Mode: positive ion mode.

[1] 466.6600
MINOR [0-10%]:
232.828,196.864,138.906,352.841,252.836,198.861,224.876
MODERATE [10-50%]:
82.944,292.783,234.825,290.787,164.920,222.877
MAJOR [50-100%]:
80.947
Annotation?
Likely inorganic or metal-containing ion. Confidence 0.80. RT = 0.8 min

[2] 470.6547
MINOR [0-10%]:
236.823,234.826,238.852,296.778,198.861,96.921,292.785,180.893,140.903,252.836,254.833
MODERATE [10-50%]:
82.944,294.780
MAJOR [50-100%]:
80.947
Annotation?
Likely inorganic or metal-containing ion. Confidence 0.80. RT = 0.8 min

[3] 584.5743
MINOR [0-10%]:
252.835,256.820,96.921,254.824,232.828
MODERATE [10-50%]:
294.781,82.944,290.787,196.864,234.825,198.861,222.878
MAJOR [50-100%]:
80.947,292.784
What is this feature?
Likely inorganic or metal-containing ion. Confidence 0.80. RT = 0.8 min

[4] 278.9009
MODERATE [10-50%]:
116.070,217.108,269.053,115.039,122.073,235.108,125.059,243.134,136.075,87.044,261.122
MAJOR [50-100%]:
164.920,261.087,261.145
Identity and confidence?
No confident formula. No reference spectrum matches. RT = 0.8 min

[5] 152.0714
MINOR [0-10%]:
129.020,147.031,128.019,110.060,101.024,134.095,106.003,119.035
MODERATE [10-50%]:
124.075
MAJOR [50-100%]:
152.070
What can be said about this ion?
Mass differences fit CO to 124.075. Low-mass fragments fit 124.075 C7H10NO+. No confident formula. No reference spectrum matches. RT = 1.0 min

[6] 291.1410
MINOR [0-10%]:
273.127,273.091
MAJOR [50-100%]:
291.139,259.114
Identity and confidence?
Mass differences fit CH4O to 259.114. Formula candidates: C17H23O2S+, score 0.83. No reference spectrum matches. RT = 2.4 min

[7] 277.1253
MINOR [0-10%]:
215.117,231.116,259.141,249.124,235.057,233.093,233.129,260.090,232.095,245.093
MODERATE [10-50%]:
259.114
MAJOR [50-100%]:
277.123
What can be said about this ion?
Mass differences fit H2O to 259.114. Formula candidates: C16H21O2S+, score 0.51. Top candidate: [M+H]+ of C16H20O2S. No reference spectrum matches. RT = 2.4 min

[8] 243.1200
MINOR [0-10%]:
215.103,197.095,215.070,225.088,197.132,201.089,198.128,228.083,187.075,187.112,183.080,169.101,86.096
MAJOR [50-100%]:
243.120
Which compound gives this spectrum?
Low-mass fragments fit 169.101 C13H13+, 86.096 C5H12N+. Often a marker: 86.096 (leucine or isoleucine immonium); isomers are possible. No confident formula. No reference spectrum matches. RT = 2.8 min

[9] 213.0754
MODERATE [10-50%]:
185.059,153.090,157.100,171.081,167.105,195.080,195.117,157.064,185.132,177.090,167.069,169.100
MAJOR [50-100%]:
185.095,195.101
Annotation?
Mass differences fit CH2O2 to 167.069. Low-mass fragments fit 153.090 C9H13O2+. No confident formula. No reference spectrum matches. RT = 3.1 min

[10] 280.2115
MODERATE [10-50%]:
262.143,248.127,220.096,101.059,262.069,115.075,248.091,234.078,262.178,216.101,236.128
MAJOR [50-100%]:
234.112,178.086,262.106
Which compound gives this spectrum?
Tentative composition C13H30NO5+. The call may need more than this one scan. RT = 3.4 min

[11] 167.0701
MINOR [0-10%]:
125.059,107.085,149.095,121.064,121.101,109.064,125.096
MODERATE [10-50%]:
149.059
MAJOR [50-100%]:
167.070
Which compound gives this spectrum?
Ion C9H11O3+, likely [M+H]+ of C9H10O3; structure open. A better scan would help confirm this. Confidence 0.84. RT = 3.4 min.
Peak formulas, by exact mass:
- 109.064 = C7H9O+
- 121.064 = C8H9O+
- 125.059 = C7H9O2+
- 149.059 = C9H9O2+
- 167.070 = precursor

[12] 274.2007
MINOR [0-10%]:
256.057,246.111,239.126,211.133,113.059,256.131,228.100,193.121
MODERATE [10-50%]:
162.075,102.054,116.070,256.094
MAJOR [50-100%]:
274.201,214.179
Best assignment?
Tentative composition C14H28NO4+. The call may need more than this one scan. Confidence 0.62. RT = 4.5 min.
Peak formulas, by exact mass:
- 113.059 = C6H9O2+
- 162.075 = C6H12NO4+
- 193.121 = C12H17O2+
- 211.133 = C12H19O3+
- 214.179 = C12H24NO2+
- 274.201 = precursor

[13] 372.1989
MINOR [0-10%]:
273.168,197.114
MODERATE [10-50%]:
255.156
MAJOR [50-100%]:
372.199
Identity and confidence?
Tentative composition C16H31NNaO7+. This ion alone may not settle the call. Confidence 0.72. RT = 4.9 min.
Peak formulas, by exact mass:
- 197.114 = C9H18NaO3+
- 255.156 = C12H24NaO4+
- 273.168 = C14H25O5+
- 372.199 = precursor

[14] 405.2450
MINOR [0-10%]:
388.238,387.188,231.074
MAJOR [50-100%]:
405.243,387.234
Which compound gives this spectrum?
Ion C18H38NaO8+, likely [M+Na]+ of C18H38O8; structure open. This ion alone may not settle the call. Confidence 0.79. RT = 5.5 min.
Peak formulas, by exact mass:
- 387.234 = C18H36NaO7+
- 405.243 = precursor

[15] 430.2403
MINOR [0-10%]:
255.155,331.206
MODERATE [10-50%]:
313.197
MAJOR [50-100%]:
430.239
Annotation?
Tentative composition C19H37NNaO8+. This ion alone may not settle the call. Confidence 0.78. RT = 5.7 min.
Peak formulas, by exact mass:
- 255.155 = C12H24NaO4+
- 313.197 = C15H30NaO5+
- 430.239 = precursor

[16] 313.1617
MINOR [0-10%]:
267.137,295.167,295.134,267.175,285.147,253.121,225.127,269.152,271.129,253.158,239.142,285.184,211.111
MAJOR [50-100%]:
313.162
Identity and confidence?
Tentative composition C14H26NaO6+. This ion alone may not settle the call. RT = 5.8 min

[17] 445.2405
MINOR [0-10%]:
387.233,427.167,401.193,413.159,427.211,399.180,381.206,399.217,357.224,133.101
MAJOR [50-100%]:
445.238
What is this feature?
Tentative composition C26H37O4S+. This ion alone may not settle the call. Confidence 0.51. RT = 6.2 min.
Peak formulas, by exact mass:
- 133.101 = C10H13+
- 357.224 = C23H33OS+
- 387.233 = C24H35O2S+
- 445.238 = precursor

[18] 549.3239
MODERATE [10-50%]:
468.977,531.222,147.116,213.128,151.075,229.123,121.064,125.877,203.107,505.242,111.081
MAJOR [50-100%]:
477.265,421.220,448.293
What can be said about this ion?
Ion formula C25H50NaO11+; adduct and structure open. This ion alone may not settle the call. RT = 6.3 min

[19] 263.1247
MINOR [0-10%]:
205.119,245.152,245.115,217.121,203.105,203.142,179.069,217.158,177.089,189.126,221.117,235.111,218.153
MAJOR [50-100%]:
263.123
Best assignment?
Tentative composition C10H19N2O6+. The call may need more than this one scan. RT = 6.3 min

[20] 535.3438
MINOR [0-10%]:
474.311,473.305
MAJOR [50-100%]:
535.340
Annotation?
Tentative composition C25H52NaO10+. This ion alone may not settle the call. RT = 6.7 min

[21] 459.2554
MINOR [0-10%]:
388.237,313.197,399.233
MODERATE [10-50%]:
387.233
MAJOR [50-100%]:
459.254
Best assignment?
Formula candidates: C27H39O4S+, score 0.15. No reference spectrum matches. RT = 6.7 min

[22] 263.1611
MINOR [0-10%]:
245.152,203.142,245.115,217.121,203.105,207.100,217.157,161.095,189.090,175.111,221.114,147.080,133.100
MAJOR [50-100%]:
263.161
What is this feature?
Mass differences fit C3H6 to 221.114. No confident formula. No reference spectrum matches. RT = 6.7 min

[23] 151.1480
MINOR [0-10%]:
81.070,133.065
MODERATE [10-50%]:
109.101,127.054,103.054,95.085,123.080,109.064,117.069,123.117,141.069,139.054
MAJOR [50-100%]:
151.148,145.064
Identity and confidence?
Ion formula C11H19+; adduct and structure open. RT = 6.8 min

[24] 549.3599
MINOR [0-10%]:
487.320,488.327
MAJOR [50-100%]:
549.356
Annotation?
Tentative composition C26H54NaO10+. This ion alone may not settle the call. Confidence 0.78. RT = 7.3 min.
Peak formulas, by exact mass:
- 487.320 = C24H48NaO8+
- 549.356 = precursor

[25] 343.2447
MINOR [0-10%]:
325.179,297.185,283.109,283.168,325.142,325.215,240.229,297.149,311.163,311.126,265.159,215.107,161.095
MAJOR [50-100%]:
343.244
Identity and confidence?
No confident formula. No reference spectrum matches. RT = 7.9 min

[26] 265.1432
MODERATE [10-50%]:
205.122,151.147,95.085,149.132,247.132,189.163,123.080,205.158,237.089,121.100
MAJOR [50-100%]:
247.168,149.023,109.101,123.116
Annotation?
Ion formula C15H21O4+; adduct and structure open. Confidence 0.98. RT = 8.8 min.
Peak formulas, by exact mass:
- 95.085 = C7H11+
- 109.101 = C8H13+
- 121.100 = C9H13+
- 123.080 = C8H11O+
- 123.116 = C9H15+
- 149.023 = C8H5O3+
- 149.132 = C11H17+
- 151.147 = C11H19+
- 205.122 = C13H17O2+
- 247.132 = C15H19O3+

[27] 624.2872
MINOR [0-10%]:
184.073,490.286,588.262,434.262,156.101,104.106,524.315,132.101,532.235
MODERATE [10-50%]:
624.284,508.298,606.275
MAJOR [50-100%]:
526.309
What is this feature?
Mass differences fit H2O to 606.275, H3PO4 to 526.309. No confident formula. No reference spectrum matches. RT = 9.3 min

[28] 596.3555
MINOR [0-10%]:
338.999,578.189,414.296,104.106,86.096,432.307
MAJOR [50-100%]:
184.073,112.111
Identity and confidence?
Probably PC 20:1;O2, C28H54NO10P, as [M+H]+. A better scan would help confirm this. Confidence 0.71. RT = 9.4 min.
Peak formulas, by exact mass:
- 112.111 = C7H14N+
- 184.073 = C5H15NO4P+

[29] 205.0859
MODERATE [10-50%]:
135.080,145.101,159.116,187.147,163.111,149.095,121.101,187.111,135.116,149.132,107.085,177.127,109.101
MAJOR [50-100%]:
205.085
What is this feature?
Ion formula C12H13O3+; adduct and structure open. RT = 9.8 min

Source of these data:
Source given for the study: environmental samples
Instrument: LTQ Orbitrap Elite
Study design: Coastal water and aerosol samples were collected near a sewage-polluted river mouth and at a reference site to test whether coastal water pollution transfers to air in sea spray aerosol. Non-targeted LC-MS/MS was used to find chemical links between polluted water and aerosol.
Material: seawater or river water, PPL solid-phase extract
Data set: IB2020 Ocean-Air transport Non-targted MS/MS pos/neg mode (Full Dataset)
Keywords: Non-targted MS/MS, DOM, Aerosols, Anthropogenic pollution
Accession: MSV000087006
